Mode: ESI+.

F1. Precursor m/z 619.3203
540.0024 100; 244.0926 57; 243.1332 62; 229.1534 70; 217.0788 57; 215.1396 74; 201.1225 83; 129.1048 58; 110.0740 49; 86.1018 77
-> No confident formula. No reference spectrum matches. It comes off at 3.5 min.

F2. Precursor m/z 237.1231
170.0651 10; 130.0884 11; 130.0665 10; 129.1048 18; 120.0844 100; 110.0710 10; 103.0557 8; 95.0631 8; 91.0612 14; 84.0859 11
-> The ion is C12H17N2O3+. A better scan would help confirm this. Some main peaks are unassigned, so the spectrum may be mixed. It comes off at 1.3 min.

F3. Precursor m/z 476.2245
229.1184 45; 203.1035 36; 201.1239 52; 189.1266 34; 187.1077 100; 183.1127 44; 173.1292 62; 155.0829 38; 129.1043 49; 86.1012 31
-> Fragments with one fitting formula: 173.1292 C8H17N2O2+. No confident formula. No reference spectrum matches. It comes off at 2.6 min.

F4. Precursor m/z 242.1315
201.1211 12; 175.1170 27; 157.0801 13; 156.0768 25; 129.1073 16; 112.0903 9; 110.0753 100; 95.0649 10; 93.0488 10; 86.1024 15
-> No confident formula. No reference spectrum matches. It comes off at 2.1 min.

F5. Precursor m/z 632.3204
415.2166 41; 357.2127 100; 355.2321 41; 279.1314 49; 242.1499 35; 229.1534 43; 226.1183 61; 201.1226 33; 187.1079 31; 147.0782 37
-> Tentative composition C26H46N7O11+. The call may need more than this one scan. Confidence 0.57. It comes off at 3.8 min.
Assigned peaks: m/z 415.2166 C13H31N6O9+; m/z 357.2127 C15H33O9+; m/z 355.2321 C12H31N6O6+; m/z 279.1314 C9H19N4O6+; m/z 242.1499 C11H20N3O3+; m/z 226.1183 C8H14N6O2+•; m/z 187.1079 C8H15N2O3+

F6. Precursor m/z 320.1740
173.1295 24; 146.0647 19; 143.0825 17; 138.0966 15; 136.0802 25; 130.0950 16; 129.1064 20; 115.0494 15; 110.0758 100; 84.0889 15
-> No confident formula. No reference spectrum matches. It comes off at 2.3 min.

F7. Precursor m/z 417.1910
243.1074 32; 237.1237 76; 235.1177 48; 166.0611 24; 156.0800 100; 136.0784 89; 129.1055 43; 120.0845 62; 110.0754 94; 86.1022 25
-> No confident formula. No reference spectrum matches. It comes off at 3.8 min.

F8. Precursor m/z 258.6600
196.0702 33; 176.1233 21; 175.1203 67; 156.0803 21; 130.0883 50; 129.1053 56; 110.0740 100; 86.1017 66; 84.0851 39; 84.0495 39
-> No confident formula. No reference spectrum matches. It comes off at 2.5 min.

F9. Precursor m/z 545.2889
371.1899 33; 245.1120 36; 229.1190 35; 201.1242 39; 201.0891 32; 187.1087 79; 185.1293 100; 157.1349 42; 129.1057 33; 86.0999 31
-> Fragments with one fitting formula: 157.1349 C8H17N2O+. No confident formula. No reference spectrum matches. It comes off at 2.8 min.

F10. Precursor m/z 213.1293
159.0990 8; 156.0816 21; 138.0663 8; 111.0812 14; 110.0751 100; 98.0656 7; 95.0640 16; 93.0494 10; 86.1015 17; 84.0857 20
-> No confident formula. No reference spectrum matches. It comes off at 2.1 min.

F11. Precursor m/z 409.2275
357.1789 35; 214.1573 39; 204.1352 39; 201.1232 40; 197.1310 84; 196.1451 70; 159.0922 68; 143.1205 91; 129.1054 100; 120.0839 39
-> Fragments with one fitting formula: 159.0922 C10H11N2+. No confident formula. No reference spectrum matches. It comes off at 3.4 min.

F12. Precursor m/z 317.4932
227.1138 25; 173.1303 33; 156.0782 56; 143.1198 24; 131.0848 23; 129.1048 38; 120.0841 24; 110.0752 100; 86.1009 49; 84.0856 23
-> No confident formula. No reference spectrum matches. It comes off at 3.0 min.

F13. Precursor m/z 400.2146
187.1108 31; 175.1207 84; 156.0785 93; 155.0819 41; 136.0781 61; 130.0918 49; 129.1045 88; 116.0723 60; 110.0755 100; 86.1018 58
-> No confident formula. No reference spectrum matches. It comes off at 2.6 min.

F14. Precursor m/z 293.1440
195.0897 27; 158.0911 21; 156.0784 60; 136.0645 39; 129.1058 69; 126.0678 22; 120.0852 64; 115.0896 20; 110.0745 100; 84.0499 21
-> No confident formula. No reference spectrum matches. It comes off at 2.3 min.

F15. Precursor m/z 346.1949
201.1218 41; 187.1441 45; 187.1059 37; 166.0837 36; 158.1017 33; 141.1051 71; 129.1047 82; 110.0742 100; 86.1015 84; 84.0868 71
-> The ion is C15H28N3O6+. A better scan would help confirm this. Some main peaks are unassigned, so the spectrum may be mixed. It comes off at 3.0 min.

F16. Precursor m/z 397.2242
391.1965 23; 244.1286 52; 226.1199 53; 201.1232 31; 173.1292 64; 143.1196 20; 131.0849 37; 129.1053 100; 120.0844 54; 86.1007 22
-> Fragments with one fitting formula: 173.1292 C8H17N2O2+. No confident formula. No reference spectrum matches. It comes off at 3.9 min.

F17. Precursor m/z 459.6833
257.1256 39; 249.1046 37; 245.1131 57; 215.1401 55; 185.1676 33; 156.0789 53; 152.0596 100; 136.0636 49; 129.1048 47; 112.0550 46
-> No confident formula. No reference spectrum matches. It comes off at 2.4 min.

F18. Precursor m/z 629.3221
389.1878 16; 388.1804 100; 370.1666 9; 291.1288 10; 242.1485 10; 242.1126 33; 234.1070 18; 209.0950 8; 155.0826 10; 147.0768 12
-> C26H45N8O10+; most likely C26H44N8O10 as [M+H]+. No structure assigned. Confidence 0.74. It comes off at 2.2 min.
Assigned peaks: m/z 388.1804 C10H26N7O9+; m/z 155.0826 C7H11N2O2+; m/z 147.0768 C5H11N2O3+

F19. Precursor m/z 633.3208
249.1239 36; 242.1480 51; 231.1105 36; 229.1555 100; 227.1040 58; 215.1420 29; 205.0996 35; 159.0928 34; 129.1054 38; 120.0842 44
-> Fragments with one fitting formula: 159.0928 C10H11N2+. No confident formula. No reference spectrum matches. It comes off at 3.6 min.

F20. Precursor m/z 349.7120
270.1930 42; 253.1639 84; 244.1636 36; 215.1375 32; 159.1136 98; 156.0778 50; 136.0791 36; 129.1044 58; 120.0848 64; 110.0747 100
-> No confident formula. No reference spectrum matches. It comes off at 3.2 min.

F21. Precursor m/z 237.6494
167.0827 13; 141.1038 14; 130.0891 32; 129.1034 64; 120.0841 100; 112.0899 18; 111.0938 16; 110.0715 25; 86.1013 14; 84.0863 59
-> No confident formula. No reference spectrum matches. It comes off at 2.1 min.

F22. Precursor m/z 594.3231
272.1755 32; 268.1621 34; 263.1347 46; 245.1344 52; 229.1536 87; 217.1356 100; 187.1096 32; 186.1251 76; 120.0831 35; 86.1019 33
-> No confident formula. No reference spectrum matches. It comes off at 3.8 min.

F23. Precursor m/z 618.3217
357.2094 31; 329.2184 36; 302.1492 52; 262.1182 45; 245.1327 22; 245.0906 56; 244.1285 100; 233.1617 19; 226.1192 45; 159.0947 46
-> Tentative composition C29H44N7O8+. The call may need more than this one scan. Confidence 0.54. It comes off at 3.7 min.
Assigned peaks: m/z 357.2094 C11H29N6O7+; m/z 244.1285 C8H16N6O3+•; m/z 233.1617 C9H21N4O3+; m/z 226.1192 C10H16N3O3+

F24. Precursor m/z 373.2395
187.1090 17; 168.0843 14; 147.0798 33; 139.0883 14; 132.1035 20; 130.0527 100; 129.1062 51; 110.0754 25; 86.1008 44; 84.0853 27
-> No confident formula. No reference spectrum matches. It comes off at 2.5 min.

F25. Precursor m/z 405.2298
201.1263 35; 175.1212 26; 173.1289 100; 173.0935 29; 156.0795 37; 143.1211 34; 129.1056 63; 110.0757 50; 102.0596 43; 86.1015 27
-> No confident formula. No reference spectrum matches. It comes off at 2.7 min.

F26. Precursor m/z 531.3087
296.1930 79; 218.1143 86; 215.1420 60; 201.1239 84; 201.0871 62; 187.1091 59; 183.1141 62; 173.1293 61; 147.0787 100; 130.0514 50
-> Fragments with one fitting formula: 173.1293 C8H17N2O2+. No confident formula. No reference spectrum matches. It comes off at 2.8 min.

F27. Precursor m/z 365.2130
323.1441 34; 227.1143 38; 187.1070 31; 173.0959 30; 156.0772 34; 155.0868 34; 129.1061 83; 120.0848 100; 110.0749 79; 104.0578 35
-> Fragments with one fitting formula: 156.0772 C6H10N3O2+, 155.0868 C12H11+. No confident formula. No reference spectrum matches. It comes off at 2.8 min.

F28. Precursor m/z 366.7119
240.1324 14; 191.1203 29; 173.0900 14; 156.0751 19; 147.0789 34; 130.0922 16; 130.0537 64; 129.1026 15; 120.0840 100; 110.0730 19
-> Fragments with one fitting formula: 129.1026 C6H13N2O+. No confident formula. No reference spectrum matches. It comes off at 1.5 min.

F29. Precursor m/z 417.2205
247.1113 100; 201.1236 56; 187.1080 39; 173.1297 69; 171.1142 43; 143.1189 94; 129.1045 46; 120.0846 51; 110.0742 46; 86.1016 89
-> Fragments with one fitting formula: 143.1189 C7H15N2O+. No confident formula. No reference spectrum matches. It comes off at 3.3 min.

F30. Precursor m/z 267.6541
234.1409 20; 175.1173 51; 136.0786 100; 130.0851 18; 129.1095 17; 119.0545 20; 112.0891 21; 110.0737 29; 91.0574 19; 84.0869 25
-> No confident formula. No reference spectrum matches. It comes off at 2.1 min.

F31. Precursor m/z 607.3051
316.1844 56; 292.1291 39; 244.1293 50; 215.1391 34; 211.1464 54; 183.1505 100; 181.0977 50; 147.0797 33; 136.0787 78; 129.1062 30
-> C28H43N6O9+; most likely C28H42N6O9 as [M+H]+. No structure assigned. A better scan would help confirm this. Confidence 0.92. It comes off at 3.0 min.
Assigned peaks: m/z 316.1844 C9H26N5O7+; m/z 244.1293 C10H18N3O4+; m/z 215.1391 C10H19N2O3+; m/z 183.1505 C10H19N2O+; m/z 181.0977 C9H13N2O2+; m/z 147.0797 C8H9N3+•
Structure candidates for C28H42N6O9 [M+H]+, most likely first: CC(C)CC(NC(=O)C1CCCN1C(=O)C(CCC(N)=O)NC(=O)C(N)Cc1ccc(O)cc1)C(=O)NC(CO)C(=O)O (in silico): 7%; CCC(C)C(NC(=O)C1CCCN1C(=O)C(CCC(N)=O)NC(=O)C(N)Cc1ccc(O)cc1)C(=O)NC(CO)C(=O)O (in silico): 4%; something else: 89%

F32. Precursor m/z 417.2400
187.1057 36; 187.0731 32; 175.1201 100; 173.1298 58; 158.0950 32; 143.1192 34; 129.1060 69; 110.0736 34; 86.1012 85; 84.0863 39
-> Fragments with one fitting formula: 143.1192 C7H15N2O+. No confident formula. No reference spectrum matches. It comes off at 2.4 min.

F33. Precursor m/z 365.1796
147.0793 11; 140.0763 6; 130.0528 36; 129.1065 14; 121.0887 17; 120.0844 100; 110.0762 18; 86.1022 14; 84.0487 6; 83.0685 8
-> Tentative composition C17H25N4O5+. Some main peaks are unassigned, so the spectrum may be mixed. It comes off at 1.5 min.

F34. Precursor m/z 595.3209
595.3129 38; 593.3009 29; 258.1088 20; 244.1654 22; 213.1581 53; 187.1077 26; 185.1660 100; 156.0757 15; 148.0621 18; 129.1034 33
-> Fragments with one fitting formula: 129.1034 C6H13N2O+. No confident formula. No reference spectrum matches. It comes off at 2.6 min.

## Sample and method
Source: Mus musculus
MS platform: maXis 4G
Preparation in this study: Samples extracted with methanol-water (7:3) with sulfadimethoxine internal standard; reverse phase C18 LC-MS on a maXis qTOF, positive electrospray.
Sample metadata: material: duodenum; treatment: taurocholic acid gavage; extract: methanol-water (7:3)
Data set: Bile acids gavage experiment
Tags: bile acids, mice
